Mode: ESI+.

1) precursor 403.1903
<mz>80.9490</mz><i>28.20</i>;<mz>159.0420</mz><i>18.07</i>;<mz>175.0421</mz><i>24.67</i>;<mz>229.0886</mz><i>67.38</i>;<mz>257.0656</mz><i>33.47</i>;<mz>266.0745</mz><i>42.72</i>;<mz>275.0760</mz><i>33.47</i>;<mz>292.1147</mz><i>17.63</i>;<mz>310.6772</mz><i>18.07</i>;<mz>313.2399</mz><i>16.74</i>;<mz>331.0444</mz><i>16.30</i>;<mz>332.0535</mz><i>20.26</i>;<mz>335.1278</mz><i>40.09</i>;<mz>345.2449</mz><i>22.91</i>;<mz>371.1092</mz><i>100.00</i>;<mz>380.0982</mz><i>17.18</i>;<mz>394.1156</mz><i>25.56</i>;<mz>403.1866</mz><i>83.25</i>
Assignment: Neutral losses: C5H8 to 335.1278. Retention 2.3 min.

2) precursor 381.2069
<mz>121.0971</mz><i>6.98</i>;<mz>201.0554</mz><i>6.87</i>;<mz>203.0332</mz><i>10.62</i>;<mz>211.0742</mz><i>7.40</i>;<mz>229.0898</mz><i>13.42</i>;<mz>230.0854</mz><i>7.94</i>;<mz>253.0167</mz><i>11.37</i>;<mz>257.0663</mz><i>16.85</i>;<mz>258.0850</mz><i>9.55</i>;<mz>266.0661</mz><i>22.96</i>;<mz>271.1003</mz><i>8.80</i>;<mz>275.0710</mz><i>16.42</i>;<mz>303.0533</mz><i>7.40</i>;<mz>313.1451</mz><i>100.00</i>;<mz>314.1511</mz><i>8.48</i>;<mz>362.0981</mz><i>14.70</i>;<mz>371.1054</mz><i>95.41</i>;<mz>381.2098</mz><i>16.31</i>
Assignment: Neutral losses: C5H8 to 313.1451. By mass alone: 121.0971 C4H13N2O2+. Retention 2.3 min.

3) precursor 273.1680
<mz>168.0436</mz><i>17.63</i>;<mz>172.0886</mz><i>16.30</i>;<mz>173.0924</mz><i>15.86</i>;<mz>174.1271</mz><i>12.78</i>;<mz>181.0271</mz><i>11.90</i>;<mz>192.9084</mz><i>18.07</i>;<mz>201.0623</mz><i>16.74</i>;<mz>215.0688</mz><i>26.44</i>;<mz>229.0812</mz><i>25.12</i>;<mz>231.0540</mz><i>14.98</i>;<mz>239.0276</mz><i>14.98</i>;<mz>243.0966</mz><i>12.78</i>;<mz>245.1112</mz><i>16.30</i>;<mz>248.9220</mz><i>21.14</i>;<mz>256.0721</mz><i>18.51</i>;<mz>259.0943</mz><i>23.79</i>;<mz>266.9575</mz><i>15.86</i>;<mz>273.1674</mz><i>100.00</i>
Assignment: By mass alone: 174.1271 C12H16N+. Retention 2.4 min.

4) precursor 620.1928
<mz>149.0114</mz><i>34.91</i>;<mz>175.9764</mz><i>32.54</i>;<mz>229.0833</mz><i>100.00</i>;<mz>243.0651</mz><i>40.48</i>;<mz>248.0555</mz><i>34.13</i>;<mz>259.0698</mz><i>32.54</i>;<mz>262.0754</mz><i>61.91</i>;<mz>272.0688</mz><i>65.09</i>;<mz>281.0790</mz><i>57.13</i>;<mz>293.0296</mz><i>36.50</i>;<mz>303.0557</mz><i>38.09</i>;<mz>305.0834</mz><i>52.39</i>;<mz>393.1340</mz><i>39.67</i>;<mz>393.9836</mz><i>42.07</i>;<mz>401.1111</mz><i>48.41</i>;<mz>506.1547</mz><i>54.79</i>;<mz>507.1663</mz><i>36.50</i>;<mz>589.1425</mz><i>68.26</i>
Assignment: Not annotated. Retention 2.4 min.

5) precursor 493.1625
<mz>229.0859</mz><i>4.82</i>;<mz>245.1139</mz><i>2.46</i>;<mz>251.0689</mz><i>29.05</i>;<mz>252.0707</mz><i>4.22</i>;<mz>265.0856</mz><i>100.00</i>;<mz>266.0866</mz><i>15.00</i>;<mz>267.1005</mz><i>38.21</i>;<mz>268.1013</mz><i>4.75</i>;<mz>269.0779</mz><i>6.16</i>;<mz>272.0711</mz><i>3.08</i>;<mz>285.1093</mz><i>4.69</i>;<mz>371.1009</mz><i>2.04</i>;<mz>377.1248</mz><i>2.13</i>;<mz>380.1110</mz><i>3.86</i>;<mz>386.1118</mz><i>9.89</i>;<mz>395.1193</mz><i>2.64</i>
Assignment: Likely formula C29H26O6 ([M+Na]+, ion C29H26NaO6+). Class: Coumarins and derivatives. Retention 2.4 min.
Peak assignments: m/z 285.1093 C15H18NaO4+; m/z 269.0779 C14H14NaO4+; m/z 265.0856 C17H13O3+; m/z 251.0689 C14H12NaO3+; m/z 229.0859 C14H13O3+

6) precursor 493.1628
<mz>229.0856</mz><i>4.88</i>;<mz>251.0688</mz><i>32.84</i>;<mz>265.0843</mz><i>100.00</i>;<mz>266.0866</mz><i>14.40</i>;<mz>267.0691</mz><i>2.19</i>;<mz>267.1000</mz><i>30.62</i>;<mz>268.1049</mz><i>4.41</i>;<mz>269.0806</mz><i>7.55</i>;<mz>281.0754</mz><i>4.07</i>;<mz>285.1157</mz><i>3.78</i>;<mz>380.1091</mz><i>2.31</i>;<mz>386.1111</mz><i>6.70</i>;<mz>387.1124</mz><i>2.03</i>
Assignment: Likely formula C29H26O6 ([M+Na]+, ion C29H26NaO6+). Class: Coumarins and derivatives. Retention 2.4 min.
Peak assignments: m/z 269.0806 C16H13O4+; m/z 267.1000 C15H16NaO3+; m/z 265.0843 C15H14NaO3+; m/z 251.0688 C14H12NaO3+; m/z 229.0856 C14H13O3+

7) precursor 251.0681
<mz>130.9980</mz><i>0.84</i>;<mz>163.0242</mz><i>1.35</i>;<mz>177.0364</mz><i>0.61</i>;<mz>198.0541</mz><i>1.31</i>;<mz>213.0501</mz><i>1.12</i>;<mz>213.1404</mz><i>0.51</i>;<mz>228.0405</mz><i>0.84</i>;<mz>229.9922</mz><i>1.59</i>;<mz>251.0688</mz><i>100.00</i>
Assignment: The ion is C14H12NaO3+. Another ion of the same compound would help confirm this. Retention 2.5 min.

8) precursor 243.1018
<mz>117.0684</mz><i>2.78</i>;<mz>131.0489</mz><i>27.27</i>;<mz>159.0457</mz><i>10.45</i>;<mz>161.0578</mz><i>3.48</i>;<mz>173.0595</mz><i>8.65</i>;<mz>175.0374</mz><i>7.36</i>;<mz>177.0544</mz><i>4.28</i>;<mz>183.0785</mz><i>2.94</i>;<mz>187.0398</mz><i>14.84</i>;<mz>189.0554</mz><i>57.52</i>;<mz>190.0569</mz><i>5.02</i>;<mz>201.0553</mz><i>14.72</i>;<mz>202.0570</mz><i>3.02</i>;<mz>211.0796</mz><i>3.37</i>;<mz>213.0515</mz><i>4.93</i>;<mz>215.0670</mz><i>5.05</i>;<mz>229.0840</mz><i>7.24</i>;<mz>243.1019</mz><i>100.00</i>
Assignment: The ion is C15H15O3+. This scan alone may not settle the call. Retention 2.5 min.
Possible structures (probability): 0.19 Auraptenol, C=C(C)C(O)Cc1c(OC)ccc2ccc(=O)oc12 as [M+H-H2O]+; 0.09 Micromarin F, COc1ccc2ccc(=O)oc2c1CC=C(C)CO as [M+H-H2O]+; 0.03 Meranzin, COc1ccc2ccc(=O)oc2c1CC(O)C(C)(C)O as [M+H-2H2O]+; 0.69 not listed
Peak assignments: m/z 243.1019 precursor; m/z 201.0553 C12H9O3+ (C3H6 lost); m/z 189.0554 C11H9O3+ (C4H6 lost); m/z 187.0398 C11H7O3+ (C4H8 lost); m/z 177.0544 C10H9O3+ (C5H6 lost); m/z 173.0595 C11H9O2+ (C4H6O lost); m/z 131.0489 C9H7O+ (C6H8O2 lost)

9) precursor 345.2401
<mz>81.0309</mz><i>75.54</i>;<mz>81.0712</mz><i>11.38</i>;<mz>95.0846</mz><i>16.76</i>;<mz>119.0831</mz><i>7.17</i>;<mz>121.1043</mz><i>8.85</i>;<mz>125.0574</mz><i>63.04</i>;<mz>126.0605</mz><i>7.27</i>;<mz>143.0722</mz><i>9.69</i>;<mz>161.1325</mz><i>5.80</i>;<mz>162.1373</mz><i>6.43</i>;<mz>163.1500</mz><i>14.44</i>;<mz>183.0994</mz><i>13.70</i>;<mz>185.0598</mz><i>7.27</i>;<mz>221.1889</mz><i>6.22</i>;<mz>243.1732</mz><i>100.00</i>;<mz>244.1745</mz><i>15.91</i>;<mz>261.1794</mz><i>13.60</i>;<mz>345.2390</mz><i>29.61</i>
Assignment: Likely formula C20H34O3 ([M+Na]+, ion C20H34NaO3+). Retention 2.5 min.
Possible structures for C20H34O3 [M+Na]+ (probability): 0.11 CC(C)CC(=O)OC1CC2(C)OC(C)(C)C1CC1C(C)CCC12; 0.05 CC1=CCC2(C)CCC(O)(C(C)C)C2C(OC(=O)CC(C)C)C1; 0.04 CCC(C)C(=O)OC(C)(C)C12CC3CC(C1)C(C(C)(C)O)(C3)C2; 0.80 not listed
Peak assignments: m/z 345.2390 precursor; m/z 243.1732 C15H24NaO+ (C5H10O2 lost); m/z 221.1889 C13H26NaO+ (C7H8O2 lost); m/z 183.0994 C8H16NaO3+ (C12H18 lost); m/z 161.1325 C12H17+ (C8H17NaO3 lost); m/z 125.0574 C5H10NaO2+; m/z 81.0309 C3H6NaO+

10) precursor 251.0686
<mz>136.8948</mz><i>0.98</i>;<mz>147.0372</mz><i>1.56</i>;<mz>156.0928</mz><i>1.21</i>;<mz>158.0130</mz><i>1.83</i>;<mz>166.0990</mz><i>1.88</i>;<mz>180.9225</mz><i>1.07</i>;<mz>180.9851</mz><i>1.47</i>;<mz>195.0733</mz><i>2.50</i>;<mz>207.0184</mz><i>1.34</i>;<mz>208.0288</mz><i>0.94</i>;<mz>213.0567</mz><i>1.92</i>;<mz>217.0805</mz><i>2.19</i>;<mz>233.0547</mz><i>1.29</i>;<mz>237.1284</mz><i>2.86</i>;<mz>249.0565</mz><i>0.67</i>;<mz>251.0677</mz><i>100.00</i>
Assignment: The ion is C14H12NaO3+. Another ion of the same compound would help confirm this. Retention 2.5 min.

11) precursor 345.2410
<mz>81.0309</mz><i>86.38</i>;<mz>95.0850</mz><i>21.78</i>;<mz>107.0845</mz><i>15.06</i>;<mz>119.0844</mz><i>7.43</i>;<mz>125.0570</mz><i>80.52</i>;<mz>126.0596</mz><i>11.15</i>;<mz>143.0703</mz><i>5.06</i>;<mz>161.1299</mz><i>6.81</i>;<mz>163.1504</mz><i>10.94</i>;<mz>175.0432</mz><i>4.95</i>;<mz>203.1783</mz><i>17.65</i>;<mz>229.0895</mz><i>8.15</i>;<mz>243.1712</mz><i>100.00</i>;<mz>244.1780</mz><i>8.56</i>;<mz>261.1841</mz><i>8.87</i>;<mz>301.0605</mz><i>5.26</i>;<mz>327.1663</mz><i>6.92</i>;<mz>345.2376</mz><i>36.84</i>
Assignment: Likely formula C20H34O3 ([M+Na]+, ion C20H34NaO3+). Retention 2.5 min.
Possible structures for C20H34O3 [M+Na]+ (probability): 0.11 CC(C)CC(=O)OC1CC2(C)OC(C)(C)C1CC1C(C)CCC12; 0.05 CC1=CCC2(C)CCC(O)(C(C)C)C2C(OC(=O)CC(C)C)C1; 0.04 CCC(C)C(=O)OC(C)(C)C12CC3CC(C1)C(C(C)(C)O)(C3)C2; 0.80 not listed
Peak assignments: m/z 243.1712 C15H24NaO+ (C5H10O2 lost); m/z 143.0703 C7H11O3+; m/z 125.0570 C5H10NaO2+; m/z 95.0850 C7H11+; m/z 81.0309 C3H6NaO+

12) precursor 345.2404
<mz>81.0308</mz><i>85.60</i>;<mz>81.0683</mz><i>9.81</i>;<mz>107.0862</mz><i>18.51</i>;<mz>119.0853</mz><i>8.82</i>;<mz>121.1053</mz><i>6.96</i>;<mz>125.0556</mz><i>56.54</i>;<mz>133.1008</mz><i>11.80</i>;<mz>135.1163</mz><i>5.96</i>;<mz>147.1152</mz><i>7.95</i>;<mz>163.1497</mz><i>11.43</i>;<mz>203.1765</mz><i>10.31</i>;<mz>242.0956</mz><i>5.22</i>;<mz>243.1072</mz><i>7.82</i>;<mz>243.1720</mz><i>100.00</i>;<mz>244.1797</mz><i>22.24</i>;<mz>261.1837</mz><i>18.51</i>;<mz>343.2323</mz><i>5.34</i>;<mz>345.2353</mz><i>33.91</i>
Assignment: Likely formula C20H34O3 ([M+Na]+, ion C20H34NaO3+). Retention 2.5 min.
Possible structures for C20H34O3 [M+Na]+ (probability): 0.11 CC(C)CC(=O)OC1CC2(C)OC(C)(C)C1CC1C(C)CCC12; 0.05 CC1=CCC2(C)CCC(O)(C(C)C)C2C(OC(=O)CC(C)C)C1; 0.04 CCC(C)C(=O)OC(C)(C)C12CC3CC(C1)C(C(C)(C)O)(C3)C2; 0.80 not listed
Peak assignments: m/z 261.1837 C15H26NaO2+ (C5H8O lost); m/z 243.1720 C15H24NaO+ (C5H10O2 lost); m/z 135.1163 C10H15+; m/z 133.1008 C10H13+; m/z 119.0853 C9H11+; m/z 107.0862 C8H11+; m/z 81.0308 C3H6NaO+

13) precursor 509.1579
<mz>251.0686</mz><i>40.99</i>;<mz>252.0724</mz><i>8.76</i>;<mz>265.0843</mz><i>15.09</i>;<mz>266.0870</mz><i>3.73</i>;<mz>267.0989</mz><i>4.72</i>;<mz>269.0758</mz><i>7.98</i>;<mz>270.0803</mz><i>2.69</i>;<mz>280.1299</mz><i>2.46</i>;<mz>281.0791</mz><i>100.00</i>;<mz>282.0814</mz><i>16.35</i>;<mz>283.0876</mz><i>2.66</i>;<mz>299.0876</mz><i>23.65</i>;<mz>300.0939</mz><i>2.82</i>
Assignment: Tentatively Limonin, CC1(C)OC2CC(=O)OCC23C1CC(=O)C1(C)C3CCC2(C)C(c3ccoc3)OC(=O)C3OC321 or a related isomer (C26H30O8, [M+K]+). Another ion of the same compound would help confirm this. Retention 2.6 min.
Peak assignments: m/z 281.0791 C12H18KO5+; m/z 267.0989 C12H20KO4+; m/z 265.0843 C12H18KO4+; m/z 251.0686 C11H16KO4+

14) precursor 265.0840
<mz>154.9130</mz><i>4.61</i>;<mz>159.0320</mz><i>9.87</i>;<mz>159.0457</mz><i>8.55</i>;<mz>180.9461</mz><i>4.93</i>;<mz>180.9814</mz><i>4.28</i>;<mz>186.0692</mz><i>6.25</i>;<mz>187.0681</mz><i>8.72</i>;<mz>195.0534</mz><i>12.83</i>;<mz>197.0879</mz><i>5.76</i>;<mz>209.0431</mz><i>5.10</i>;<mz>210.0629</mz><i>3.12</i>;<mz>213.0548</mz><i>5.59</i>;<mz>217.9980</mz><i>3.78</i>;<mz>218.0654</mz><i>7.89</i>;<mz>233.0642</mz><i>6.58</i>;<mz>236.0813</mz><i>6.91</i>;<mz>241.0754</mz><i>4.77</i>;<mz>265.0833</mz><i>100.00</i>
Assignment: The ion is C15H14NaO3+. Another ion of the same compound would help confirm this. Retention 2.6 min.

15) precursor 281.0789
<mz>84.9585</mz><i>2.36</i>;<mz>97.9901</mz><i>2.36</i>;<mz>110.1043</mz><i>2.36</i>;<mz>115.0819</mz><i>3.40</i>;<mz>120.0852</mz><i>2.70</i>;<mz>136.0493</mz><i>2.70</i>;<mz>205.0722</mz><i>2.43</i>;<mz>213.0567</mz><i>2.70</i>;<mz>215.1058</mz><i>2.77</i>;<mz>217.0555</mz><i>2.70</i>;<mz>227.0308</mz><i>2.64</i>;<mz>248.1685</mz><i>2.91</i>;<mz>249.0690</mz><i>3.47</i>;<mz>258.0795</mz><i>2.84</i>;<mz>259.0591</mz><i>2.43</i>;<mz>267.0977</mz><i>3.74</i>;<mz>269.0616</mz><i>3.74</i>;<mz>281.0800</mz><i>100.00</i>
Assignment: Tentative composition C15H14NaO4+. This scan alone may not settle the call. Retention 2.6 min.

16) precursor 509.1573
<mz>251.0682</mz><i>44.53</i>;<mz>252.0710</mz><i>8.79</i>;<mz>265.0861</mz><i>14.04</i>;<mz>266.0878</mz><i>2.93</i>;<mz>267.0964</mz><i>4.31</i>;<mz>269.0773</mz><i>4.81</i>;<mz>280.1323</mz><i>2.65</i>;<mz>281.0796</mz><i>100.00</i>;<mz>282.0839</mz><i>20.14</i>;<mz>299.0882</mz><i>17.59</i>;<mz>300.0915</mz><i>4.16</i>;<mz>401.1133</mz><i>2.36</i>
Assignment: Tentatively Limonin, CC1(C)OC2CC(=O)OCC23C1CC(=O)C1(C)C3CCC2(C)C(c3ccoc3)OC(=O)C3OC321 or a related isomer (C26H30O8, [M+K]+). Another ion of the same compound would help confirm this. Retention 2.6 min.
Peak assignments: m/z 299.0882 C12H20KO6+; m/z 281.0796 C12H18KO5+; m/z 265.0861 C17H13O3+; m/z 251.0682 C11H16KO4+

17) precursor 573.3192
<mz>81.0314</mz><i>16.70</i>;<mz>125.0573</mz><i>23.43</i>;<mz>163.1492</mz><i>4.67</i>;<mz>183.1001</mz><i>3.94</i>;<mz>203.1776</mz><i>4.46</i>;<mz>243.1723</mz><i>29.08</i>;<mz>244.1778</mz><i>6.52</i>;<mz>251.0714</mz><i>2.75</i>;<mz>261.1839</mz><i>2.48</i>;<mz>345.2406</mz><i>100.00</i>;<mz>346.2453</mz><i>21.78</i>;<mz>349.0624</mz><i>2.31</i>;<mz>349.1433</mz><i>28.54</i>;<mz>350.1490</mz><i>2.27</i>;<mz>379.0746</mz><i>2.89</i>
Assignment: Tentative composition C34H46NaO6+. Retention 2.6 min.
Peak assignments: m/z 345.2406 C20H34NaO3+; m/z 243.1723 C15H24NaO+; m/z 163.1492 C12H19+; m/z 125.0573 C5H10NaO2+; m/z 81.0314 C3H6NaO+

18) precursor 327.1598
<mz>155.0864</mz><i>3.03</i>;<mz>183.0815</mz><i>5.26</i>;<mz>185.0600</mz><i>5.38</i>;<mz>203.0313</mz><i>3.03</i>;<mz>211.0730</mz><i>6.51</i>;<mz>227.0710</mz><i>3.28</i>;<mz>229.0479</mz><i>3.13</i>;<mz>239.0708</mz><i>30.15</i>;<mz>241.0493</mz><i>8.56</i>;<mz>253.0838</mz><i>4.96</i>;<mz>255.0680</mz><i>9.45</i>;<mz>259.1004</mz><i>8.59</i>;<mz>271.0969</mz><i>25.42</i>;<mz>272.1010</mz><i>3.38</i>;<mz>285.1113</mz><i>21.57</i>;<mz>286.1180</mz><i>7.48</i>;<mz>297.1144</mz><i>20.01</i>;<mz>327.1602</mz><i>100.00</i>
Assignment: The ion is C20H23O4+. This scan alone may not settle the call. Retention 2.6 min.
Possible structures for C20H22O4 [M+H]+ (probability): 0.26 Dentatin, C=CC(C)(C)c1c2c(c(OC)c3ccc(=O)oc13)C=CC(C)(C)O2; 0.12 CC=CCc1c(C=Cc2ccc(O)c(OC)c2)cc(O)cc1OC; 0.08 COc1cc(C=Cc2cc(O)c(CC=C(C)C)c(O)c2)ccc1O; 0.54 not listed
Peak assignments: m/z 327.1602 precursor; m/z 285.1113 C17H17O4+ (C3H6 lost); m/z 271.0969 C16H15O4+ (C4H8 lost); m/z 241.0493 C14H9O4+ (C6H14 lost); m/z 239.0708 C15H11O3+ (C5H12O lost); m/z 227.0710 C14H11O3+ (C6H12O lost); m/z 185.0600 C12H9O2+ (C8H14O2 lost); m/z 183.0815 C13H11O+ (C7H12O3 lost); m/z 155.0864 C12H11+ (C8H12O4 lost)

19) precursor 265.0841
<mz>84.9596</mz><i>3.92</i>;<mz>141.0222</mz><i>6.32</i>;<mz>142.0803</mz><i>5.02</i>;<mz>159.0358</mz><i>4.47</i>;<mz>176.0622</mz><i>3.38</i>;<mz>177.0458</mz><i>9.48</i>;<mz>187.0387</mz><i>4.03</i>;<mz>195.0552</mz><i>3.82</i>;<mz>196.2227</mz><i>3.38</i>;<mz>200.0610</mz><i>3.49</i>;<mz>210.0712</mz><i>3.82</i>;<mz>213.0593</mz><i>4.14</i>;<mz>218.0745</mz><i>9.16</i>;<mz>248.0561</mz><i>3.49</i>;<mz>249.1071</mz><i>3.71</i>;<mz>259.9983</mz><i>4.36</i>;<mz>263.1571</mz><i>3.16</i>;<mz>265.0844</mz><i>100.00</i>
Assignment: The ion is C15H14NaO3+. Another ion of the same compound would help confirm this. Retention 2.6 min.

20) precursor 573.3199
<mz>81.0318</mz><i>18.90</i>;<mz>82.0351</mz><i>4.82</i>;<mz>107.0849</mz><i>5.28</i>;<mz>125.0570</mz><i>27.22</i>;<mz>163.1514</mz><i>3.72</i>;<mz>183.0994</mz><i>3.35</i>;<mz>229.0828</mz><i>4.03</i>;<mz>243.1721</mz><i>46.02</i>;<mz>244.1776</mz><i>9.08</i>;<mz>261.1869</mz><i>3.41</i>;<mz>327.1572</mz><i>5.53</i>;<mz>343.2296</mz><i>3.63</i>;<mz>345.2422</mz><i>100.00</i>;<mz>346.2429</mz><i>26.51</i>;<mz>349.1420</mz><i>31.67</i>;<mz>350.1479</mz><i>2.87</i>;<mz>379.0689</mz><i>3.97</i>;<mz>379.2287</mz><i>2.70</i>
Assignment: Tentative composition C34H46NaO6+. Retention 2.6 min.
Peak assignments: m/z 327.1572 C18H24NaO4+; m/z 243.1721 C15H24NaO+; m/z 229.0828 C12H14NaO3+; m/z 125.0570 C5H10NaO2+; m/z 107.0849 C8H11+; m/z 81.0318 C3H6NaO+

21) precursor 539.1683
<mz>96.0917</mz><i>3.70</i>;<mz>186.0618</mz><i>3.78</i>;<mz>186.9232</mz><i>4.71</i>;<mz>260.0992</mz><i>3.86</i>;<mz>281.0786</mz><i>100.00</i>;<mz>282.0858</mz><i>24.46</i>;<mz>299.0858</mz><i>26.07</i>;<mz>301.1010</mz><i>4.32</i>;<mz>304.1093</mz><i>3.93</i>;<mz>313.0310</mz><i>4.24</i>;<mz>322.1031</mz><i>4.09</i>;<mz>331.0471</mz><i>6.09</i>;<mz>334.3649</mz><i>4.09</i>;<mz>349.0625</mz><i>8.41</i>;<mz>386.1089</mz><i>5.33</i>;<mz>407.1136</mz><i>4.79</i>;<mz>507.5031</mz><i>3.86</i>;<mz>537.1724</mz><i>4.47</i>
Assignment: Tentative composition C30H28NaO8+. Retention 2.7 min.
Peak assignments: m/z 407.1136 C23H19O7+ (C7H9NaO lost); m/z 331.0471 C16H11O8+; m/z 313.0310 C14H10NaO7+; m/z 301.1010 C24H13+; m/z 282.0858 C15H15NaO4+•; m/z 281.0786 C15H14NaO4+

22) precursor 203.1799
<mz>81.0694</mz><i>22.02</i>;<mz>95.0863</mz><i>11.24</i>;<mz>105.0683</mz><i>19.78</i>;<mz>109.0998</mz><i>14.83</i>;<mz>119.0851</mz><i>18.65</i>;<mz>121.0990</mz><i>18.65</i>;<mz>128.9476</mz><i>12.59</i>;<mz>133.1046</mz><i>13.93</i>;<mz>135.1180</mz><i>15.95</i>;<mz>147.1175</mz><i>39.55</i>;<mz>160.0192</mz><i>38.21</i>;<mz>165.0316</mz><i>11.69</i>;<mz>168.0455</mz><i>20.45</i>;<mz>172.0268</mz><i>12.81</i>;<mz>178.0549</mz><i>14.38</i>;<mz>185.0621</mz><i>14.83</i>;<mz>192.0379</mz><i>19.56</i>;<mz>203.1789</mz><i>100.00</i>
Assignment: The ion is C15H23+. Retention 2.7 min.

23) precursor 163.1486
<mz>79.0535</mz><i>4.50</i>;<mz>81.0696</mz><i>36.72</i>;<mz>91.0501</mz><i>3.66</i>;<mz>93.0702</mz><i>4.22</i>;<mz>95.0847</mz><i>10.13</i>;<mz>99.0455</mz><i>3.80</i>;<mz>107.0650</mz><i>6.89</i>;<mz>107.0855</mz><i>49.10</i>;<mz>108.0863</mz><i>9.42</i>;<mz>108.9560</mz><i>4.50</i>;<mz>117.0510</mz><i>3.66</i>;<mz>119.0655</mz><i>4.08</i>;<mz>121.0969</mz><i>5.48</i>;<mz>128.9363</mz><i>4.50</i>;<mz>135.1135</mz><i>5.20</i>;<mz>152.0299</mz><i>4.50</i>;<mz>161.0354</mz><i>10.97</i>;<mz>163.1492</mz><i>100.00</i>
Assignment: The ion is C12H19+. This scan alone may not settle the call. Retention 2.7 min.
Peak assignments: m/z 163.1492 precursor; m/z 107.0855 C8H11+ (C4H8 lost); m/z 95.0847 C7H11+ (C5H8 lost); m/z 93.0702 C7H9+ (C5H10 lost); m/z 81.0696 C6H9+ (C6H10 lost); m/z 79.0535 C6H7+ (C6H12 lost)

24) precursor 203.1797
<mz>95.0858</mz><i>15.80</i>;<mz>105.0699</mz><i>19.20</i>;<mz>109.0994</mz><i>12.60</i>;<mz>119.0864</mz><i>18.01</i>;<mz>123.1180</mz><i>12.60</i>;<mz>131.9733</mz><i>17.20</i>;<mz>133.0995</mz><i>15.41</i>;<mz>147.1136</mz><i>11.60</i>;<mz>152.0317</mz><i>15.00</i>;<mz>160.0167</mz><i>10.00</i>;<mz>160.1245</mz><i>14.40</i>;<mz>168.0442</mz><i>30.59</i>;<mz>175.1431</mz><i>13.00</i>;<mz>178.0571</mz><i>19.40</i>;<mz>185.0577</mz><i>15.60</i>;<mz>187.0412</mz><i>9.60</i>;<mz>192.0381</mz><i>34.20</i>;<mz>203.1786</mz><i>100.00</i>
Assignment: By mass alone: 119.0864 C9H11+, 105.0699 C8H9+, 95.0858 C7H11+. Retention 2.7 min.

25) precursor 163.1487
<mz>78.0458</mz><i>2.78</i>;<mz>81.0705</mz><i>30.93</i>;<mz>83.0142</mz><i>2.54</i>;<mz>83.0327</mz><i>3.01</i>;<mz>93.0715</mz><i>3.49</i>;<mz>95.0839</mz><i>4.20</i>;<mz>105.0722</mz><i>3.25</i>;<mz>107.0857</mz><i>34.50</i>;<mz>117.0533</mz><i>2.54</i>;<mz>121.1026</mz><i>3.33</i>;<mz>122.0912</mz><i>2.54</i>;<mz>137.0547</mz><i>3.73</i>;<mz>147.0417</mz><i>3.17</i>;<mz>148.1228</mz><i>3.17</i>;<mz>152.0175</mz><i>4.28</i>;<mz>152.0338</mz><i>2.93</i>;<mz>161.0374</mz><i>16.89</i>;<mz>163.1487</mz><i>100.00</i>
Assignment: The ion is C12H19+. This scan alone may not settle the call. Retention 2.7 min.
Peak assignments: m/z 163.1487 precursor; m/z 107.0857 C8H11+ (C4H8 lost); m/z 81.0705 C6H9+ (C6H10 lost)

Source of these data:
Mass spectrometer: maXis 4G
Sample metadata: method: maXis 4G LC-MS; run type: blank
Data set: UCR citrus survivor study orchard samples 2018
